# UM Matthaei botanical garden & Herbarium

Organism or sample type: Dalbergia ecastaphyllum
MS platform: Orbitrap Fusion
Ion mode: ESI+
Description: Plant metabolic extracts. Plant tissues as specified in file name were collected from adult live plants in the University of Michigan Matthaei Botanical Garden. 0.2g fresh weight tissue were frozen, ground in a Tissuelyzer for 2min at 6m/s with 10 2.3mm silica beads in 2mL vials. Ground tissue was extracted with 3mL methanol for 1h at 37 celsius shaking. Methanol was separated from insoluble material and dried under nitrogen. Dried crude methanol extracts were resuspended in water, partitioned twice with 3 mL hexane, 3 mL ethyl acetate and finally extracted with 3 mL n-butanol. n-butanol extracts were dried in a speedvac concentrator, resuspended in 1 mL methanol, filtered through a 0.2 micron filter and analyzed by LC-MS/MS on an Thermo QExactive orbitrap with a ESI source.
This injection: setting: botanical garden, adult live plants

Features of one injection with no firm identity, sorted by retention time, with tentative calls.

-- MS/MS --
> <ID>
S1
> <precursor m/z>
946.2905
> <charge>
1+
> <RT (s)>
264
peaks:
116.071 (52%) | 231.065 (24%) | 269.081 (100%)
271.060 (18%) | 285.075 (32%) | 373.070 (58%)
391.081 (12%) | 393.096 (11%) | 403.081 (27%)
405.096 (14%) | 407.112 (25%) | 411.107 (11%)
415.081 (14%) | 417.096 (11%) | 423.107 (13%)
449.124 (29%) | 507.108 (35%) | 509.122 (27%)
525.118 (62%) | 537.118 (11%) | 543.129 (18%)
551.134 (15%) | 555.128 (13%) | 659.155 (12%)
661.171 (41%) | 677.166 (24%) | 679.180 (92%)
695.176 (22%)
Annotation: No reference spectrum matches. No formula scored well. Low-mass fragments fit 116.071 C5H10NO2+.

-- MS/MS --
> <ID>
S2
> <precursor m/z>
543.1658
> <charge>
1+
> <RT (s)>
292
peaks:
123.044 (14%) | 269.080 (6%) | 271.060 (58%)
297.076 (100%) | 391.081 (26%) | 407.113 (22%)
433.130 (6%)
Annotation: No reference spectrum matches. Candidate ion formulas, none certain: C31H27O9+ (score 0.38, explains 90%). Low-mass fragments fit 123.044 C7H7O2+.

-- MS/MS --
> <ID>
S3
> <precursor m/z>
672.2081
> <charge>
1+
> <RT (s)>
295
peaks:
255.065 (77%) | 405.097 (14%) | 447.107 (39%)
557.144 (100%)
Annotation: Tentative composition C36H34NO12+. This ion alone may not settle the call. Estimated probability 0.61.
Assigned peaks: 255.065 C15H11O4+; 405.097 C23H17O7+; 447.107 C25H19O8+; 557.144 C31H25O10+

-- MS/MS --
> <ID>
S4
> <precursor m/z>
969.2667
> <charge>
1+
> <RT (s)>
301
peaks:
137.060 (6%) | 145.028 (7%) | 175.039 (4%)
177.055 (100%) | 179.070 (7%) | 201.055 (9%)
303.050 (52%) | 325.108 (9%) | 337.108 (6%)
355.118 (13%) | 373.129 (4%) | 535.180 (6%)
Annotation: Tentative composition C44H50NaO23+. This ion alone may not settle the call. Estimated probability 0.70.
Assigned peaks: 137.060 C8H9O2+; 145.028 C9H5O2+; 175.039 C10H7O3+; 177.055 C10H9O3+; 179.070 C10H11O3+; 201.055 C12H9O3+; 303.050 C15H11O7+; 325.108 C19H17O5+; 355.118 C20H19O6+; 373.129 C20H21O7+

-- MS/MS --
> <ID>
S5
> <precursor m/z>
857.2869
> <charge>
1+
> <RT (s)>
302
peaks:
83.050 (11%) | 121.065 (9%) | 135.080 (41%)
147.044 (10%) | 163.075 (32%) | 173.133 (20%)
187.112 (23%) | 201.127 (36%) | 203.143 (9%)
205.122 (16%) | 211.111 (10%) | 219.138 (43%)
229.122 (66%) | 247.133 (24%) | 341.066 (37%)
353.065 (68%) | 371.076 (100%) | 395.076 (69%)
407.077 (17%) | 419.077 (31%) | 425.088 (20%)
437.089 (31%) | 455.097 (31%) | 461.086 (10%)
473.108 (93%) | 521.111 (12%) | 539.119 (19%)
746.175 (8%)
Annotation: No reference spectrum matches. No formula scored well. Low-mass fragments fit 173.133 C13H17+, 135.080 C9H11O+, 121.065 C8H9O+.

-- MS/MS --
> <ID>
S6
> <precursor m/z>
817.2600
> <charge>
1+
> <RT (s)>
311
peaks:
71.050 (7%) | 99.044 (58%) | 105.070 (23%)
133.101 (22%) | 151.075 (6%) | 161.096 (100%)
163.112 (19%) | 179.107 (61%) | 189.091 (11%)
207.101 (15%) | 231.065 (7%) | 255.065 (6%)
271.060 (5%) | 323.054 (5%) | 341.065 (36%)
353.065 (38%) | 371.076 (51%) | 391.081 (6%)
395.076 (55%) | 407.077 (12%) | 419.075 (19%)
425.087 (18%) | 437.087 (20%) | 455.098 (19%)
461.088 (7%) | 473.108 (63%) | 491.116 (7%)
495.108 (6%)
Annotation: Tentative composition C32H49O24+. This ion alone may not settle the call. Estimated probability 0.50.
Assigned peaks: 71.050 C4H7O+; 99.044 C5H7O2+; 105.070 C8H9+; 133.101 C10H13+; 151.075 C9H11O2+; 161.096 C11H13O+; 163.112 C11H15O+; 179.107 C11H15O2+; 189.091 C12H13O2+; 207.101 C12H15O3+; 231.065 C13H11O4+; 255.065 C15H11O4+; 271.060 C15H11O5+; 341.065 C18H13O7+; 353.065 C19H13O7+; 371.076 C19H15O8+; 391.081 C22H15O7+; 395.076 C21H15O8+; 407.077 C22H15O8+; 425.087 C22H17O9+; 437.087 C23H17O9+

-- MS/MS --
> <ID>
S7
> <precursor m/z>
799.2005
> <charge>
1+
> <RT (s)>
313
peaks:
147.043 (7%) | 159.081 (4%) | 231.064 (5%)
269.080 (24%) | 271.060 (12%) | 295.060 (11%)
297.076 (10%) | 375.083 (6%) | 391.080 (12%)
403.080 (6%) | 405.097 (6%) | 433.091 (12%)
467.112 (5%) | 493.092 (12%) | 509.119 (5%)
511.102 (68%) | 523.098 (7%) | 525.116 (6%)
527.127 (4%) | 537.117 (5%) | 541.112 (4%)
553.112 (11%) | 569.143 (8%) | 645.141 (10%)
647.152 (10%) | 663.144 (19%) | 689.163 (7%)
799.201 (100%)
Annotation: Tentative composition C45H35O14+. Estimated probability 0.56.
Assigned peaks: 147.043 C9H7O2+; 159.081 C11H11O+; 231.064 C13H11O4+; 271.060 C15H11O5+; 295.060 C17H11O5+; 297.076 C17H13O5+; 405.097 C23H17O7+; 433.091 C24H17O8+; 467.112 C28H19O7+; 493.092 C29H17O8+; 511.102 C29H19O9+; 527.127 C37H19O4+; 537.117 C31H21O9+; 541.112 C30H21O10+; 553.112 C31H21O10+; 645.141 C37H25O11+; 663.144 C44H23O7+; 799.201 precursor

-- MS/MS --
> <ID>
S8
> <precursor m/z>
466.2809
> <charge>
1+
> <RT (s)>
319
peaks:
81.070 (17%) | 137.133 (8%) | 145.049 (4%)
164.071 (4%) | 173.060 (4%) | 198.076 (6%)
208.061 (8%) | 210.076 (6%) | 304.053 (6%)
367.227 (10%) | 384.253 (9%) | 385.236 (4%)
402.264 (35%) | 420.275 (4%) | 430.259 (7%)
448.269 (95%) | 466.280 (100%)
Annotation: Likely formula C25H39NO7 ([M+H]+, ion C25H40NO7+). Estimated probability 0.75.
Assigned peaks: 81.070 C6H9+; 137.133 C10H17+; 145.049 C6H9O4+; 164.071 C9H10NO2+; 173.060 C11H9O2+; 198.076 C9H12NO4+; 208.061 C10H10NO4+; 210.076 C10H12NO4+; 367.227 C24H31O3+; 384.253 C24H34NO3+; 385.236 C24H33O4+; 402.264 C24H36NO4+; 420.275 C24H38NO5+; 430.259 C25H36NO5+; 448.269 C25H38NO6+; 466.280 precursor
